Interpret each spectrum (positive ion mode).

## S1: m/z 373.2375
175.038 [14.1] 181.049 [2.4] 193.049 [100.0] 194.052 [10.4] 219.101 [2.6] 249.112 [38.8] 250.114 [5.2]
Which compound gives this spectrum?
Likely formula C23H32O4 ([M+H]+, ion C23H33O4+). Confidence 0.89. Eluted at 481 s.
Annotated peaks: m/z 249.112 C14H17O4+; m/z 193.049 C10H9O4+; m/z 175.038 C10H7O3+
Chance of each structure for C23H32O4 [M+H]+: CC(C)=CCCC(C)=CCc1c(O)c(CC=C(C)C)c(C)c(C(=O)O)c1O, p=10%; CC(=O)c1c(O)c(CC=C(C)C)c(O)c(CC=C(C)CCC=C(C)C)c1O (in silico), p=6%; CC(=O)C1=C(O)C(CC=C(C)C)=C(O)C(CC=C(C)C)(CC=C(C)C)C1=O, p=4%; none of these, p=80%

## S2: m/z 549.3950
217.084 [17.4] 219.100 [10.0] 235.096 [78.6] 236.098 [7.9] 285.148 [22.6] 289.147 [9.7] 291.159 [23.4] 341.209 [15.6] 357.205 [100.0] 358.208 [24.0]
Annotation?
Tentative composition C36H53O4+. Class: Prenol lipids. Confidence 0.79. Eluted at 603 s.
Annotated peaks: m/z 357.205 C22H29O4+; m/z 341.209 C22H29O3+; m/z 291.159 C17H23O4+; m/z 285.148 C18H21O3+; m/z 235.096 C13H15O4+; m/z 219.100 C13H15O3+; m/z 217.084 C13H13O3+

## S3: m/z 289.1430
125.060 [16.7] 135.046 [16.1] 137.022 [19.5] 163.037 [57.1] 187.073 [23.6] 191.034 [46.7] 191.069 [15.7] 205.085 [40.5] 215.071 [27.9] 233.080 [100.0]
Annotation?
Likely formula C17H20O4 ([M+H]+, ion C17H21O4+). Confidence 0.72. Eluted at 517 s.
Annotated peaks: m/z 233.080 C13H13O4+; m/z 215.071 C13H11O3+; m/z 205.085 C12H13O3+; m/z 191.069 C11H11O3+; m/z 191.034 C10H7O4+; m/z 187.073 C12H11O2+; m/z 163.037 C9H7O3+; m/z 137.022 C7H5O3+; m/z 125.060 C7H9O2+

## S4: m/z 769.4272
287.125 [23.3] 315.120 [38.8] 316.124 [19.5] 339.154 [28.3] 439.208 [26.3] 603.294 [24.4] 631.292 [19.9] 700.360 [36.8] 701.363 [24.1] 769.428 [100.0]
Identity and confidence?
Losses from the precursor: C5H8 to 701.363. Formula: undetermined. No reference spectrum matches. Eluted at 600 s.

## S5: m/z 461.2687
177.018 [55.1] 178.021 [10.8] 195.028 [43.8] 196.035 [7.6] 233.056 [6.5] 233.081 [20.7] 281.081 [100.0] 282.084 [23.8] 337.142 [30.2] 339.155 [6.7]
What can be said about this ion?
Tentative composition C30H37O4+. Confidence 0.61. Eluted at 540 s.
Annotated peaks: m/z 337.142 C21H21O4+; m/z 281.081 C17H13O4+; m/z 233.081 C13H13O4+; m/z 177.018 C9H5O4+
Chance of each structure for C30H36O4 [M+H]+: CC(C)=CCCC(C)=CCc1cc(C(=O)C=Cc2ccc(O)cc2)c(O)c(CC=C(C)C)c1O, p=5%; CC(C)=CCc1ccc(C2CC(=O)c3c(O)c(CC=C(C)C)c(O)c(CC=C(C)C)c3O2)cc1, p=5%; none of these, p=90%

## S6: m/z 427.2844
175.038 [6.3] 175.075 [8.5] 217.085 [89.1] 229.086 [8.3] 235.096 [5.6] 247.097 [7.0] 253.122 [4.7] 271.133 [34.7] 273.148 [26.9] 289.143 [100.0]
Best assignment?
Tentative composition C27H39O4+. This scan alone may not settle the call. Confidence 0.62. Eluted at 527 s.
Annotated peaks: m/z 289.143 C17H21O4+; m/z 273.148 C17H21O3+; m/z 271.133 C17H19O3+; m/z 253.122 C17H17O2+; m/z 247.097 C14H15O4+; m/z 235.096 C13H15O4+; m/z 229.086 C14H13O3+; m/z 217.085 C13H13O3+; m/z 175.075 C11H11O2+; m/z 175.038 C10H7O3+

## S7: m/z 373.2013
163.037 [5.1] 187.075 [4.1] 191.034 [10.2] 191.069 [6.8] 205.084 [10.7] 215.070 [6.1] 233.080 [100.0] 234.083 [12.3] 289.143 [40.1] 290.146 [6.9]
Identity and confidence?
Likely formula C22H28O5 ([M+H]+, ion C22H29O5+). Confidence 0.84. Eluted at 516 s.
Annotated peaks: m/z 289.143 C17H21O4+; m/z 233.080 C13H13O4+; m/z 215.070 C13H11O3+; m/z 205.084 C12H13O3+; m/z 191.069 C11H11O3+; m/z 191.034 C10H7O4+; m/z 187.075 C12H11O2+; m/z 163.037 C9H7O3+

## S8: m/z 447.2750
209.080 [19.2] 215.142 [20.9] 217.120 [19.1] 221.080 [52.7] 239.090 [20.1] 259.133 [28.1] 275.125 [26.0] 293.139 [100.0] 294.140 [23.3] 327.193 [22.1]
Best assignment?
Tentative composition C26H39O6+. Confidence 0.59. Eluted at 530 s.
Annotated peaks: m/z 327.193 C21H27O3+; m/z 293.139 C16H21O5+; m/z 275.125 C16H19O4+; m/z 259.133 C16H19O3+; m/z 239.090 C12H15O5+; m/z 221.080 C12H13O4+; m/z 217.120 C14H17O2+; m/z 215.142 C15H19O+; m/z 209.080 C11H13O4+

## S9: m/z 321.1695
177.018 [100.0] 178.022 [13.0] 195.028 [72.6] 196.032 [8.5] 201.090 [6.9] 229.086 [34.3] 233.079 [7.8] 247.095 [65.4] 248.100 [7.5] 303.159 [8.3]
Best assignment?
Likely formula C18H24O5 ([M+H]+, ion C18H25O5+). Confidence 0.84. Eluted at 488 s.
Annotated peaks: m/z 303.159 C18H23O4+; m/z 247.095 C14H15O4+; m/z 233.079 C13H13O4+; m/z 201.090 C13H13O2+; m/z 195.028 C9H7O5+; m/z 177.018 C9H5O4+
Chance of each structure for C18H24O5 [M+H]+: CC(C)=CCc1c(O)c(C(=O)O)c(C)c2c1OC(C(C)(C)O)C2, p=7%; COC(=O)c1c(O)c2c(c3c1OC(C)(C)CC3)OC(C)(C)CC2, p=4%; none of these, p=89%

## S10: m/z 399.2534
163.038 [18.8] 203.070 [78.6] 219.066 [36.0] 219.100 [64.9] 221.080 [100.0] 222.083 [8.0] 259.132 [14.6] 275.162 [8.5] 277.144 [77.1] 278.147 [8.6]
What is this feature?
Tentative composition C25H35O4+. Confidence 0.61. Eluted at 519 s.
Annotated peaks: m/z 277.144 C16H21O4+; m/z 275.162 C17H23O3+; m/z 259.132 C16H19O3+; m/z 221.080 C12H13O4+; m/z 219.100 C13H15O3+; m/z 219.066 C12H11O4+; m/z 203.070 C12H11O3+; m/z 163.038 C9H7O3+

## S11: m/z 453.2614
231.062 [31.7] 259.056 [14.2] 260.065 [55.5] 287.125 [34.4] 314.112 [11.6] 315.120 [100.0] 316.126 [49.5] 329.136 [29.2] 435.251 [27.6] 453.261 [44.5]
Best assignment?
Tentative composition C26H38NaO5+. Confidence 0.65. Eluted at 538 s.
Annotated peaks: m/z 453.261 C26H38NaO5+ precursor; m/z 435.251 C26H36NaO4+; m/z 259.056 C12H12NaO5+

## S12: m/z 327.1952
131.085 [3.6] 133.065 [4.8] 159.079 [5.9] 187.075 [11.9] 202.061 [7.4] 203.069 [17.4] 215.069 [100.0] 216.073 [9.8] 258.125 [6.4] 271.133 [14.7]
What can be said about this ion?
Likely formula C21H26O3 ([M+H]+, ion C21H27O3+). Confidence 0.86. Eluted at 501 s.
Annotated peaks: m/z 271.133 C17H19O3+; m/z 215.069 C13H11O3+; m/z 203.069 C12H11O3+; m/z 187.075 C12H11O2+; m/z 159.079 C11H11O+; m/z 133.065 C9H9O+

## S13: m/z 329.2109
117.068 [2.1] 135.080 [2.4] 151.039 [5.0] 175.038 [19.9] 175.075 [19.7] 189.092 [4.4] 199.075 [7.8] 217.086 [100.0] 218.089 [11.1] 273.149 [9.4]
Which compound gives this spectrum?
Likely formula C21H28O3 ([M+H]+, ion C21H29O3+). Confidence 0.85. Eluted at 487 s.
Annotated peaks: m/z 273.149 C17H21O3+; m/z 217.086 C13H13O3+; m/z 199.075 C13H11O2+; m/z 175.075 C11H11O2+; m/z 175.038 C10H7O3+; m/z 151.039 C8H7O3+

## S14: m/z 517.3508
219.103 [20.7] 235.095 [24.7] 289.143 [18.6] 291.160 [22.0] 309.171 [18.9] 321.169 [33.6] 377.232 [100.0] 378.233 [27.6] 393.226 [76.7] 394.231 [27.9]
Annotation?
Likely formula C31H48O6 ([M+H]+, ion C31H49O6+). Confidence 0.88. Eluted at 558 s.
Annotated peaks: m/z 393.226 C22H33O6+; m/z 377.232 C22H33O5+; m/z 321.169 C18H25O5+; m/z 309.171 C17H25O5+; m/z 291.160 C17H23O4+; m/z 289.143 C17H21O4+; m/z 235.095 C13H15O4+

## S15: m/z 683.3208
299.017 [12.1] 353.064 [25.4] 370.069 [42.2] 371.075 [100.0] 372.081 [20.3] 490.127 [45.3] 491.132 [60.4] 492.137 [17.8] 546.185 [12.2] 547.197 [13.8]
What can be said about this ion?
Formula candidates: C41H47O9+ 0.23. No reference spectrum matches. Eluted at 610 s.

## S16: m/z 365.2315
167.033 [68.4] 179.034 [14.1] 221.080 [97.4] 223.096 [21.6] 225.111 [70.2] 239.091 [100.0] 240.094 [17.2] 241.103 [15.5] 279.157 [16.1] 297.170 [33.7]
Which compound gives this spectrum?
Likely formula C21H32O5 ([M+H]+, ion C21H33O5+). Confidence 0.82. Eluted at 498 s.
Annotated peaks: m/z 297.170 C16H25O5+; m/z 279.157 C16H23O4+; m/z 239.091 C12H15O5+; m/z 225.111 C12H17O4+; m/z 223.096 C12H15O4+; m/z 221.080 C12H13O4+; m/z 179.034 C9H7O4+; m/z 167.033 C8H7O4+
Chance of each structure for C21H32O5 [M+H]+: CCC(C)C(=O)C1C(=O)C(CCC(C)C)C(=O)C(O)(CC=C(C)C)C1=O, p=16%; CC(C)=CCC1(O)C(=O)C(C(=O)CC(C)C)=C(O)C(CCC(C)C)=C1O (in silico), p=3%; none of these, p=81%

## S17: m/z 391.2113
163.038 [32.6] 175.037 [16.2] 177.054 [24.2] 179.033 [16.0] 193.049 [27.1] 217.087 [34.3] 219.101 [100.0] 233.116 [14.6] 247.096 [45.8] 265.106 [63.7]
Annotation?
Likely formula C22H30O6 ([M+H]+, ion C22H31O6+). Confidence 0.87. Eluted at 487 s.
Annotated peaks: m/z 265.106 C14H17O5+; m/z 247.096 C14H15O4+; m/z 233.116 C14H17O3+; m/z 219.101 C13H15O3+; m/z 193.049 C10H9O4+; m/z 179.033 C9H7O4+; m/z 177.054 C10H9O3+; m/z 175.037 C10H7O3+; m/z 163.038 C9H7O3+

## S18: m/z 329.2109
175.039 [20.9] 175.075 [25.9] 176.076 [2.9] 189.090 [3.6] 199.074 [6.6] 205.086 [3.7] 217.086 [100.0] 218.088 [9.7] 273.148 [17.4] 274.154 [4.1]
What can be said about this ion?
Likely formula C21H28O3 ([M+H]+, ion C21H29O3+). Confidence 0.85. Eluted at 527 s.
Annotated peaks: m/z 273.148 C17H21O3+; m/z 217.086 C13H13O3+; m/z 199.074 C13H11O2+; m/z 175.075 C11H11O2+; m/z 175.039 C10H7O3+

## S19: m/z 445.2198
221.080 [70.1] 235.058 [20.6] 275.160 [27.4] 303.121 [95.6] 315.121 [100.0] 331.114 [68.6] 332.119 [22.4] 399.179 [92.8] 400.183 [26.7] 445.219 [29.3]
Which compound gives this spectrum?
Tentative composition C23H34NaO7+. This ion alone may not settle the call. Confidence 0.88. Eluted at 483 s.
Annotated peaks: m/z 445.219 C23H34NaO7+ precursor; m/z 399.179 C21H28NaO6+; m/z 331.114 C16H20NaO6+; m/z 315.121 C16H20NaO5+; m/z 275.160 C15H24NaO3+; m/z 221.080 C12H13O4+

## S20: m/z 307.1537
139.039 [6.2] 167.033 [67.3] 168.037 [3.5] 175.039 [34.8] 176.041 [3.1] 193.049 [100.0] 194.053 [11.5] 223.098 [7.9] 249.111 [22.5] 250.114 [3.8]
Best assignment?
Likely formula C17H22O5 ([M+H]+, ion C17H23O5+). Confidence 0.90. Eluted at 481 s.
Annotated peaks: m/z 249.111 C14H17O4+; m/z 193.049 C10H9O4+; m/z 175.039 C10H7O3+; m/z 167.033 C8H7O4+; m/z 139.039 C7H7O3+

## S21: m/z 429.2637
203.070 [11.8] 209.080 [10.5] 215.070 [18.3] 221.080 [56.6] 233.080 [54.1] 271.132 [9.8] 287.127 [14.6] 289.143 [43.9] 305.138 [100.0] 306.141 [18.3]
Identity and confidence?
Likely formula C26H36O5 ([M+H]+, ion C26H37O5+). Confidence 0.83. Eluted at 514 s.
Annotated peaks: m/z 305.138 C17H21O5+; m/z 289.143 C17H21O4+; m/z 287.127 C17H19O4+; m/z 271.132 C17H19O3+; m/z 233.080 C13H13O4+; m/z 221.080 C12H13O4+; m/z 215.070 C13H11O3+; m/z 209.080 C11H13O4+; m/z 203.070 C12H11O3+

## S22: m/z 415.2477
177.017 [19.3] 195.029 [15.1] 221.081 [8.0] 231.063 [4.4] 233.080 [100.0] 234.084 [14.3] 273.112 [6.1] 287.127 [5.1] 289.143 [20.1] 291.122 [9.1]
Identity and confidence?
Likely formula C25H34O5 ([M+H]+, ion C25H35O5+). This scan alone may not settle the call. Confidence 0.91. Eluted at 505 s.
Annotated peaks: m/z 291.122 C16H19O5+; m/z 289.143 C17H21O4+; m/z 287.127 C17H19O4+; m/z 273.112 C16H17O4+; m/z 233.080 C13H13O4+; m/z 231.063 C13H11O4+; m/z 221.081 C12H13O4+; m/z 195.029 C9H7O5+; m/z 177.017 C9H5O4+

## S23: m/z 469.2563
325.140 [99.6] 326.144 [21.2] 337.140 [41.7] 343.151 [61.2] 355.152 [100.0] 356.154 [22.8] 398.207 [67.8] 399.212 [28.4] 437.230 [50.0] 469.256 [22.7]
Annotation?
Likely formula C26H38O6 ([M+Na]+, ion C26H38NaO6+). Confidence 0.85. Eluted at 486 s.
Annotated peaks: m/z 469.256 C26H38NaO6+ precursor; m/z 437.230 C25H34NaO5+; m/z 355.152 C19H24NaO5+; m/z 337.140 C19H22NaO4+; m/z 325.140 C18H22NaO4+

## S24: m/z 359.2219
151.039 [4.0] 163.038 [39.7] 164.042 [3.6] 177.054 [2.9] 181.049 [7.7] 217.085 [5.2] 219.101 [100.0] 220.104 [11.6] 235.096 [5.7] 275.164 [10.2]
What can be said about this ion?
Likely formula C22H30O4 ([M+H]+, ion C22H31O4+). Confidence 0.86. Eluted at 535 s.
Annotated peaks: m/z 275.164 C17H23O3+; m/z 235.096 C13H15O4+; m/z 219.101 C13H15O3+; m/z 217.085 C13H13O3+; m/z 181.049 C9H9O4+; m/z 163.038 C9H7O3+; m/z 151.039 C8H7O3+

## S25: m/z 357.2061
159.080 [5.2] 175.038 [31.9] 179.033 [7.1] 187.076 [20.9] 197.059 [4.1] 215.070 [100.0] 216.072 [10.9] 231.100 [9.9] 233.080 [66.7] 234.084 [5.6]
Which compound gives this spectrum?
Likely formula C22H28O4 ([M+H]+, ion C22H29O4+). Confidence 0.86. Eluted at 492 s.
Annotated peaks: m/z 233.080 C13H13O4+; m/z 231.100 C14H15O3+; m/z 215.070 C13H11O3+; m/z 197.059 C13H9O2+; m/z 187.076 C12H11O2+; m/z 179.033 C9H7O4+; m/z 175.038 C10H7O3+; m/z 159.080 C11H11O+
Chance of each structure for C22H28O4 [M+H]+: C#CCCCc1cc(O)c(CC=C(C)CCC=C(C)C)c(O)c1C(=O)O, p=18%; none of these, p=82%

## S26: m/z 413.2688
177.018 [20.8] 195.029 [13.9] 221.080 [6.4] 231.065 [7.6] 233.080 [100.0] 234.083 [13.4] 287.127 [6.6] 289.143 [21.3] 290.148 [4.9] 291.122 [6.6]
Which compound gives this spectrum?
Tentative composition C26H37O4+. Confidence 0.86. Eluted at 506 s.
Annotated peaks: m/z 289.143 C17H21O4+; m/z 287.127 C17H19O4+; m/z 233.080 C13H13O4+; m/z 231.065 C13H11O4+; m/z 221.080 C12H13O4+; m/z 177.018 C9H5O4+
Chance of each structure for C26H36O4 [M+H]+: CC(C)=CCC1=C2OC(C)(C)C=CC2(CC=C(C)C)C(=O)C(C(=O)CC(C)C)=C1O, p=14%; CCC(C)C(=O)C1=C(O)C(CC=C(C)C)=C2OC(C)(C)C=CC2(CC=C(C)C)C1=O (in silico), p=4%; none of these, p=82%

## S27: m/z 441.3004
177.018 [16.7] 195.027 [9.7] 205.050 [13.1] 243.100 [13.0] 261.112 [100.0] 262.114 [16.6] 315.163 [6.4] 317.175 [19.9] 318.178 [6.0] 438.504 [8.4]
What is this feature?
Formula candidates: C28H41O4+ 0.49. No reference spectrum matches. Eluted at 561 s.

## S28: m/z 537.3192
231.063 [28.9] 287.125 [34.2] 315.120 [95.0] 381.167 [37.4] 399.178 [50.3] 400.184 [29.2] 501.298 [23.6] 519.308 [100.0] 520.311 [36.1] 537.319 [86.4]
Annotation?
Losses from the precursor: H2O to 519.308, 2 H2O to 501.298. Formula candidates: C33H45O6+ 0.55; C26H50O9P+ 0.36. If C33H45O6+: peaks explained: 519.308 C33H43O5+, 501.298 C33H41O4+, 399.178 C23H27O6+, 381.167 C23H25O5+, 315.120 C18H19O5+, 287.125 C17H19O4+, 231.063 C13H11O4+. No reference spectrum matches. Eluted at 536 s.

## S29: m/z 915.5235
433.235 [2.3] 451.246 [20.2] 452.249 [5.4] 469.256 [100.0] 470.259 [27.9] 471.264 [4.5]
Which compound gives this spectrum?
Tentative composition C52H76NaO12+. Confidence 0.61. Eluted at 531 s.

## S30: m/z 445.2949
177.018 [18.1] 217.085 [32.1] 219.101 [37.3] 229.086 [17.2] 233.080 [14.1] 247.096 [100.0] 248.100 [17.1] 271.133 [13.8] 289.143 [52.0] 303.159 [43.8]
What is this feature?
Tentative composition C27H41O5+. This spectrum alone may not be enough to confirm it. Confidence 0.57. Eluted at 486 s.
Annotated peaks: m/z 303.159 C18H23O4+; m/z 289.143 C17H21O4+; m/z 271.133 C17H19O3+; m/z 247.096 C14H15O4+; m/z 233.080 C13H13O4+; m/z 229.086 C14H13O3+; m/z 219.101 C13H15O3+; m/z 217.085 C13H13O3+; m/z 177.018 C9H5O4+

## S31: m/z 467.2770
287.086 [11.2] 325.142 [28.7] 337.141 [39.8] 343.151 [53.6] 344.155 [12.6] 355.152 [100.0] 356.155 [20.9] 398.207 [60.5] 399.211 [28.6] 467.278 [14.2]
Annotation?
Formula candidates: C22H44O8P+ 0.78; C27H40NaO5+ 0.14. Top candidate: [M+H]+ of C22H43O8P. If C22H44O8P+: main product ions: 355.152 C14H28O8P+, 343.151 C13H28O8P+, 337.141 C14H26O7P+, 325.142 C13H26O7P+, 287.086 C9H20O8P+. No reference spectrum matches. Eluted at 488 s.

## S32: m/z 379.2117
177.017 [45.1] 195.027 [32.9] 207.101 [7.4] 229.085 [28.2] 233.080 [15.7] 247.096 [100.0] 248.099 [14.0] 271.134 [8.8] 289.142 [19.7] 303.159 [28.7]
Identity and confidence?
Likely formula C21H30O6 ([M+H]+, ion C21H31O6+). Confidence 0.85. Eluted at 487 s.
Annotated peaks: m/z 303.159 C18H23O4+; m/z 289.142 C17H21O4+; m/z 247.096 C14H15O4+; m/z 233.080 C13H13O4+; m/z 207.101 C12H15O3+; m/z 195.027 C9H7O5+; m/z 177.017 C9H5O4+

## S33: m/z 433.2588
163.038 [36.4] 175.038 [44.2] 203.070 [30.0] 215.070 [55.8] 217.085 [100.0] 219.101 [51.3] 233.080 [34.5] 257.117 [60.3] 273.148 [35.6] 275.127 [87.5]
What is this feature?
Likely formula C25H36O6 ([M+H]+, ion C25H37O6+). Confidence 0.78. Eluted at 482 s.
Annotated peaks: m/z 275.127 C16H19O4+; m/z 273.148 C17H21O3+; m/z 257.117 C16H17O3+; m/z 233.080 C13H13O4+; m/z 219.101 C13H15O3+; m/z 217.085 C13H13O3+; m/z 215.070 C13H11O3+; m/z 203.070 C12H11O3+; m/z 175.038 C10H7O3+; m/z 163.038 C9H7O3+

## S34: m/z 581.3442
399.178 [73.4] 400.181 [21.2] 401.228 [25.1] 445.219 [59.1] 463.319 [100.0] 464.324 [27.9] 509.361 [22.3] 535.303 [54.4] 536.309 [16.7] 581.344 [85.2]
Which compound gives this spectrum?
Tentative composition C33H50NaO7+. Confidence 0.51. Eluted at 540 s.
Annotated peaks: m/z 581.344 C33H50NaO7+ precursor; m/z 535.303 C31H44NaO6+

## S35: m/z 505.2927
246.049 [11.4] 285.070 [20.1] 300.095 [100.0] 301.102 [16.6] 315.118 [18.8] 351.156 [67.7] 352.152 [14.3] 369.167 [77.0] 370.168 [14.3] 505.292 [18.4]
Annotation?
Formula candidates: C27H41N2O7+ 0.15. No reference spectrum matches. Eluted at 579 s.

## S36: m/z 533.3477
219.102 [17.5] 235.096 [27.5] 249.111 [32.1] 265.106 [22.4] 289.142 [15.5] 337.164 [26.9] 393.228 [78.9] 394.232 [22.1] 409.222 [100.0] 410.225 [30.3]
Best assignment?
Formula candidates: C31H49O7+ 0.49. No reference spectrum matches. Eluted at 557 s.

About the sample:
Source given for the study: food metagenome
MS platform: maXis
Food category: food_source_plant
Extract: ethanol-water (19:1)
Material: Grain_mixtures_zoo_foods_other_plant
Method: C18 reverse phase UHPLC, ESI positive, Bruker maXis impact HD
Setting: solid material, frozen
Study: GFOP - Food - Beverage - Data set 1
Keywords: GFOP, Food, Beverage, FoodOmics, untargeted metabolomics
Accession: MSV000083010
